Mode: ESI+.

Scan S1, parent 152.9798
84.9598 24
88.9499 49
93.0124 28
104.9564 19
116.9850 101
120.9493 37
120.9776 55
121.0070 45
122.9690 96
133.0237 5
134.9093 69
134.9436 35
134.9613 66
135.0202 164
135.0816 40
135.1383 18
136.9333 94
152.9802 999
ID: Likely inorganic or metal-containing ion. (p = 0.80). Retention 19.2 min.

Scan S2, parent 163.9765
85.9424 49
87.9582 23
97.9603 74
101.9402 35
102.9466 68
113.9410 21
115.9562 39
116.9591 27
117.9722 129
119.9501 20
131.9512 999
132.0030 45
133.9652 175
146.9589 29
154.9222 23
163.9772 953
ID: Likely inorganic or metal-containing ion. (p = 0.80). Retention 19.3 min.

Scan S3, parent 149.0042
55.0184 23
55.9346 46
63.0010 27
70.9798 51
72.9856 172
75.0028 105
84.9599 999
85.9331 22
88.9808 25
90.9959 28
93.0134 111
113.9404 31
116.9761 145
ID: Likely inorganic or metal-containing ion. (p = 0.80). Retention 19.2 min.

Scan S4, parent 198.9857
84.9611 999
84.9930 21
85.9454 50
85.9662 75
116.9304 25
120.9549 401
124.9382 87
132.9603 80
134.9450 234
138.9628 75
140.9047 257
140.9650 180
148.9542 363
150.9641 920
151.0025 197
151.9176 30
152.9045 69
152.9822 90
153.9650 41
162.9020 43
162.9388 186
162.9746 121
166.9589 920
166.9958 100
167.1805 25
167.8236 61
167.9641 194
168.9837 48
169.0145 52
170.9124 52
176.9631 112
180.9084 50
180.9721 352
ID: Likely inorganic or metal-containing ion. (p = 0.80). Retention 19.2 min.

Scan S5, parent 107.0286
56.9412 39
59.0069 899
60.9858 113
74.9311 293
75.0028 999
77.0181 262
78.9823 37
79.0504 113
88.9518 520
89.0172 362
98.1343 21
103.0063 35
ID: Mass differences fit H2O to 89.0172, CH2O to 77.0181, CH4O to 75.0028, C2H6O to 60.9858. Formula: undetermined. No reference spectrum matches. Retention 19.2 min.

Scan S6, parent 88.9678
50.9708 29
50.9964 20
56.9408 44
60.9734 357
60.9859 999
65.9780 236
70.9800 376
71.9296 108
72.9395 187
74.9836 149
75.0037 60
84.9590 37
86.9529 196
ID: Likely inorganic or metal-containing ion. (p = 0.80). Retention 19.3 min.

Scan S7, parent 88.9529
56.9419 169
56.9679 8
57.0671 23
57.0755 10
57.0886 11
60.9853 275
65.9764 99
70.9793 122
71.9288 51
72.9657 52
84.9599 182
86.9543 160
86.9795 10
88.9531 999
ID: Likely inorganic or metal-containing ion. (p = 0.80). Retention 19.1 min.

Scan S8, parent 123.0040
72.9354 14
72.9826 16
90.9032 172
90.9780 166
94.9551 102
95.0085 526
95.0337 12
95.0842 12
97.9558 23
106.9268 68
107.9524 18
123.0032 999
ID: Likely inorganic or metal-containing ion. (p = 0.80). Retention 19.0 min.

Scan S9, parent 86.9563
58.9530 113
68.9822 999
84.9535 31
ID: Likely inorganic or metal-containing ion. (p = 0.80). Retention 19.0 min.

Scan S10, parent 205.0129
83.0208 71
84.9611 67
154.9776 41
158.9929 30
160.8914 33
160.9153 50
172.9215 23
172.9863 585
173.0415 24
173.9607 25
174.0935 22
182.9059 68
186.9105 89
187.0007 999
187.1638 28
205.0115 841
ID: Mass differences fit CH4O to 172.9863. Candidate ion formulas, none certain: C3H10O8P+ (score 0.21, explains 42%). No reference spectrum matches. Retention 19.1 min.

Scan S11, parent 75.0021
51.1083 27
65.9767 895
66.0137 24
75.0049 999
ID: Likely inorganic or metal-containing ion. This scan alone may not settle the call. (p = 0.77). Retention 19.1 min.

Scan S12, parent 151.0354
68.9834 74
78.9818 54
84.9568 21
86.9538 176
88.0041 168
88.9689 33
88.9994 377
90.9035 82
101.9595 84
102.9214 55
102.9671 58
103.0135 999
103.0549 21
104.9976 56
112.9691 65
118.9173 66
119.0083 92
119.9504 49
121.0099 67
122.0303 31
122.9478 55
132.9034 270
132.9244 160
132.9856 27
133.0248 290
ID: Mass differences fit H2O to 133.0248. Candidate ion formulas, none certain: C3H7N2O5+ (score 0.79, explains 40%). Top candidate: [M+H]+ of C3H6N2O5. If C3H7N2O5+: assigned ions: 133.0248 C3H5N2O4+, 119.0083 C2H3N2O4+, 103.0135 C2H3N2O3+, 88.0041 C2H2NO3+. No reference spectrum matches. Retention 19.1 min.

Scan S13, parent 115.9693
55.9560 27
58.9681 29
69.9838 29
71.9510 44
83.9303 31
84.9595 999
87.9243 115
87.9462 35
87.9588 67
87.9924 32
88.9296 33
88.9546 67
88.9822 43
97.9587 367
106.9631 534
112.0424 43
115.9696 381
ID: Likely inorganic or metal-containing ion. (p = 0.80). Retention 19.2 min.

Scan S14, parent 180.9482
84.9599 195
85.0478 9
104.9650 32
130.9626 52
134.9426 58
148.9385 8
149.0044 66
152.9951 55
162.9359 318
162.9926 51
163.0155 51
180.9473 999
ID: Likely inorganic or metal-containing ion. (p = 0.80). Retention 19.0 min.

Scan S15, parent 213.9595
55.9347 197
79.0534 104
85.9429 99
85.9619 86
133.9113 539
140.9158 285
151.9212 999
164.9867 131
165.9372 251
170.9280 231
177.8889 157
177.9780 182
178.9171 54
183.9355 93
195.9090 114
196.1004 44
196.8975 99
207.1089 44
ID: Likely inorganic or metal-containing ion. This scan alone may not settle the call. (p = 0.75). Retention 19.2 min.

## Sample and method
Source: Mus musculus
MS platform: 6545 Q-TOF LC/MS
Preparation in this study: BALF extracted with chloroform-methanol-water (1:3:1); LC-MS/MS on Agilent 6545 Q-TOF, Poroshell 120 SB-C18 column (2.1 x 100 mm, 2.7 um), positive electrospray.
Material: bronchoalveolar lavage fluid
Treatment: IL-4 engineered extracellular vesicles
Latitude and longitude as deposited: 40.00 N, 83.02 W
Health: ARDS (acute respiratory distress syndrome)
Extract: chloroform-methanol-water (1:3:1)
Project: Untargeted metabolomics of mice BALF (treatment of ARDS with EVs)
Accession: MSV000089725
